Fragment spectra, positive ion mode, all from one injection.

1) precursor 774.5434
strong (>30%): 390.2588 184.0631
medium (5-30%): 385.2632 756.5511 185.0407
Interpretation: Ion formula probably C45H77NO7P+. This scan alone may not settle the call. RT 1193 s.

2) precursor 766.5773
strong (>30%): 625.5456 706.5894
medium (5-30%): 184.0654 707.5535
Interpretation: Ion formula probably C44H81NO7P+. This scan alone may not settle the call. Confidence 0.61. RT 1193 s.

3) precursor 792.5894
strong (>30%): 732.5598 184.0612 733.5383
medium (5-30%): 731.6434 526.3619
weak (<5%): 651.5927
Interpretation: Ion formula probably C46H83NO7P+. Confidence 0.75. RT 1195 s.
Fragment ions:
- 733.5383: C43H76NO6P+•
- 184.0612: C8H10NO4+

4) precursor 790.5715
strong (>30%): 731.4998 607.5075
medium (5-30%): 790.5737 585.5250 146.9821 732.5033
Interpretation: Likely formula C44H82NO7P ([M+Na]+, ion C44H82NNaO7P+). Likely class: Glycerophospholipids. Confidence 0.77. RT 1198 s.
Fragment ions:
- 790.5737: precursor
- 731.4998: C41H73NaO7P+ (loss of C3H9N)
- 585.5250: C39H69O3+
- 146.9821: C2H5NaO4P+

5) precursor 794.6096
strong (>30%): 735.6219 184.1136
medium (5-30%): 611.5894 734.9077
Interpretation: Ion formula probably C46H85NO7P+. This scan alone may not settle the call. RT 1200 s.

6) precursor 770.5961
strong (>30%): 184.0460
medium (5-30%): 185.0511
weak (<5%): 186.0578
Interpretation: Ion formula probably C44H83NO7P+. What was isolated is the M+2 isotope of that ion. RT 1204 s.

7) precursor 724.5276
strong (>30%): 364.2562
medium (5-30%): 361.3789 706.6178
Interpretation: Ion formula probably C41H75NO7P+. This scan alone may not settle the call. RT 1210 s.

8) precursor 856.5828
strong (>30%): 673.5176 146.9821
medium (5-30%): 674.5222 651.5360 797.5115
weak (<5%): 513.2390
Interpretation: Tentatively the lipid PC 40:6 (C48H84NO8P, [M+Na]+). Confidence 0.61. RT 1213 s.
Fragment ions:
- 797.5115: C45H75NaO8P+ (loss of C3H9N)
- 651.5360: C43H71O4+
- 513.2390: C27H39NaO6P+
- 146.9821: C2H5NaO4P+

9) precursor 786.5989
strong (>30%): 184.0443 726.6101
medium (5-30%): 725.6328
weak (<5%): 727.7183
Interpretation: Ion formula probably C44H85NO8P+. Confidence 0.72. RT 1228 s.

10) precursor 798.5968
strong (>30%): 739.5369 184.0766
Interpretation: Ion formula probably C45H85NO8P+. This scan alone may not settle the call. Much of the strong signal is not assigned to this ion. RT 1231 s.

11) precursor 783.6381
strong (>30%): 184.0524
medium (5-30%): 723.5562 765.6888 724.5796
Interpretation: Likely the lipid SM 40:3;O2 (C45H87N2O6P, [M+H]+). This scan alone may not settle the call. Confidence 0.85. RT 1241 s.
Fragment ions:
- 724.5796: C43H81O6P+•
- 723.5562: C42H78NO6P+•

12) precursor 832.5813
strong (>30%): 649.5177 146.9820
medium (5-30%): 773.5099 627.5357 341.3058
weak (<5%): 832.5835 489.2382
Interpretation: Tentatively the lipid PC 38:4 (C46H84NO8P, [M+Na]+). Confidence 0.50. RT 1248 s.
Fragment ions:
- 832.5835: precursor
- 773.5099: C43H75NaO8P+ (loss of C3H9N)
- 627.5357: C41H71O4+
- 489.2382: C25H39NaO6P+
- 341.3058: C21H41O3+
- 146.9820: C2H5NaO4P+

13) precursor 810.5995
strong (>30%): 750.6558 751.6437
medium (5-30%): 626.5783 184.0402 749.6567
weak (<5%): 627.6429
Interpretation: Ion formula probably C46H85NO8P+. Much of the strong signal is not assigned to this ion. RT 1254 s.

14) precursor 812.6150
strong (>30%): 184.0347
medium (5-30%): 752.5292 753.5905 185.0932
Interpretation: Ion formula C46H87NO8P+; adduct and structure open. This scan alone may not settle the call. RT 1254 s.

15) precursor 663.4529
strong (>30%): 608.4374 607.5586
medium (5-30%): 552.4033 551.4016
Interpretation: Likely Tris(2,4-di-tert-butylphenyl)phosphate, CC(C)(C)c1ccc(OP(=O)(Oc2ccc(C(C)(C)C)cc2C(C)(C)C)Oc2ccc(C(C)(C)C)cc2C(C)(C)C)c(C(C)(C)C)c1 (C42H63O4P, [M+H]+). This scan alone may not settle the call. Confidence 0.77. RT 1267 s.
Fragment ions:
- 608.4374: C39H61O3P+•
Chance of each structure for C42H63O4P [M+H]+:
- Tris(2,4-di-tert-butylphenyl)phosphate, CC(C)(C)c1ccc(OP(=O)(Oc2ccc(C(C)(C)C)cc2C(C)(C)C)Oc2ccc(C(C)(C)C)cc2C(C)(C)C)c(C(C)(C)C)c1, p=77%
- other, p=23%

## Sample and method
MS platform: LTQ Velos ETD
Run type: pooled QC
Method: LC-MS/MS lipidomics positive mode
Project: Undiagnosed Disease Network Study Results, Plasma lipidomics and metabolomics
